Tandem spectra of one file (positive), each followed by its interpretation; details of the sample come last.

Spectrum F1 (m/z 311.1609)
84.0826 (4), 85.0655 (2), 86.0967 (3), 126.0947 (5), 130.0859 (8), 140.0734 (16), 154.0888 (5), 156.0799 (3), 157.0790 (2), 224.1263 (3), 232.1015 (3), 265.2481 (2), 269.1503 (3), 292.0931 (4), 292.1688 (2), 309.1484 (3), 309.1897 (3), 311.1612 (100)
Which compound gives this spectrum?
Best ion formula, uncertain: C15H23N2O5+. Observed at 1.8 min.

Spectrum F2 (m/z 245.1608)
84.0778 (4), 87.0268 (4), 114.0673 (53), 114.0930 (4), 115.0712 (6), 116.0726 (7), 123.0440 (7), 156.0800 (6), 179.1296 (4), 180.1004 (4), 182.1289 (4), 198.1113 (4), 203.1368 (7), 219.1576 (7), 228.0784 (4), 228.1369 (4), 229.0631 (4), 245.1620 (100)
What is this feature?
C10H21N4O3+; most likely C10H20N4O3 as [M+H]+. No structure assigned. Observed at 1.8 min.
Annotated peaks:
- 114.0673 C4H8N3O+
- 123.0440 C7H7O2+
- 179.1296 C9H15N4+ (CH6O3 lost)
- 182.1289 C9H16N3O+ (CH5NO2 lost)
- 245.1620 C10H21N4O3+ precursor

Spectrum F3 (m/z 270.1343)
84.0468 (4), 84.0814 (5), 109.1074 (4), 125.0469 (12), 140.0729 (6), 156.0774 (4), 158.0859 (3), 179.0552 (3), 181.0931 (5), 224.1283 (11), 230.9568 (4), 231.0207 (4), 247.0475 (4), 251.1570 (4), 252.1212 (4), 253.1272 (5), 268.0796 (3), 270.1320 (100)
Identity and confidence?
Best ion formula, uncertain: C13H20NO5+. A better scan would help confirm this. Observed at 1.8 min.

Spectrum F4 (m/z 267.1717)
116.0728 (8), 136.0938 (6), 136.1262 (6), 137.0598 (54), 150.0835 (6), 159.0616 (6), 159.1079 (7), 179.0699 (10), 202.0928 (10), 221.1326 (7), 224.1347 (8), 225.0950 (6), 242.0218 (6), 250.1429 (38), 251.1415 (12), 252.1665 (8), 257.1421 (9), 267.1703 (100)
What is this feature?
Best ion formula, uncertain: C14H23N2O3+. Observed at 1.8 min.

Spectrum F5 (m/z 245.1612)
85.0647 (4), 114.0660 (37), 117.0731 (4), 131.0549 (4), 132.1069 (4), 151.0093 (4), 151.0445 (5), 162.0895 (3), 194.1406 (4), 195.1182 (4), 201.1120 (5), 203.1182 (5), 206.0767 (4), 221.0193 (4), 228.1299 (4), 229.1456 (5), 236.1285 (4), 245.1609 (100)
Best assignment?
Best ion formula, uncertain: C10H21N4O3+. A better scan would help confirm this. Observed at 1.9 min.

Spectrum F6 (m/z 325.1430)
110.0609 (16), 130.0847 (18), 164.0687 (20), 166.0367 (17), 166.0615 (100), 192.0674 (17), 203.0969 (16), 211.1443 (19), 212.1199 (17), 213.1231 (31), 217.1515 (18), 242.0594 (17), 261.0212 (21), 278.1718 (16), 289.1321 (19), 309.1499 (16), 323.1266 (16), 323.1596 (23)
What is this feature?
Small ions: 110.0609 C6H8NO+. Formula: undetermined. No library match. Observed at 1.8 min.

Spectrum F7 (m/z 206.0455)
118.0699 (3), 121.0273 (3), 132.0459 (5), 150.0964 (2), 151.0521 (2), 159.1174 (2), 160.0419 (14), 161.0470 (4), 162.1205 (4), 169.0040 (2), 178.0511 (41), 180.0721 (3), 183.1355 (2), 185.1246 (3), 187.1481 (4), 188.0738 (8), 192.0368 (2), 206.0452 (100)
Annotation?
C10H8NO4+; most likely C10H7NO4 as [M+H]+. No structure assigned. Observed at 1.9 min.
Annotated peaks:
- 178.0511 C9H8NO3+ (CO lost)
- 206.0452 C10H8NO4+ precursor
Possible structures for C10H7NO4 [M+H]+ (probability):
- 0.25 xanthurenic acid, O=C(O)c1cc(O)c2cccc(O)c2n1
- 0.75 something else

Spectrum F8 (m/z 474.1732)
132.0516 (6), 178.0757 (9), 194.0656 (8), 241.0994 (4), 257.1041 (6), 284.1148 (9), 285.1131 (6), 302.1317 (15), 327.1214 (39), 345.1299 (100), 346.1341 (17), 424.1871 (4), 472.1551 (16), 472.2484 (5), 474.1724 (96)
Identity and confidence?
Tentatively Folinic acid, Nc1nc(=O)c2c([nH]1)NCC(CNc1ccc(C(=O)NC(CCC(=O)O)C(=O)O)cc1)N2C=O (C20H23N7O7, [M+H]+). Likely class: Carboxylic acids and derivatives. A better scan would help confirm this. Observed at 1.8 min.
Annotated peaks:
- 194.0656 C6H12NO6+
- 302.1317 C10H18N6O5+•
- 345.1299 C15H17N6O4+
- 474.1724 C20H24N7O7+ precursor
Possible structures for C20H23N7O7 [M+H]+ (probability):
- 0.70 Folinic acid, Nc1nc(=O)c2c([nH]1)NCC(CNc1ccc(C(=O)NC(CCC(=O)O)C(=O)O)cc1)N2C=O
- 0.04 CN1C(=O)c2nc(N)nc(=O)n2CC1CNc1ccc(C(=O)NC(CCC(=O)O)C(=O)O)cc1
- 0.03 10-Formyltetrahydrofolate, Nc1nc2c(c(=O)[nH]1)NC(CN(C=O)c1ccc(C(=O)NC(CCC(=O)O)C(=O)O)cc1)CN2
- 0.23 something else

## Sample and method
Sample origin: Mus musculus
Acquired on: maXis
Preparation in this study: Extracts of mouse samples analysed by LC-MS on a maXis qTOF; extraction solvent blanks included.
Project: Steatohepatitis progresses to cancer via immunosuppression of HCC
Keywords: HCC, NAFLD, NASH
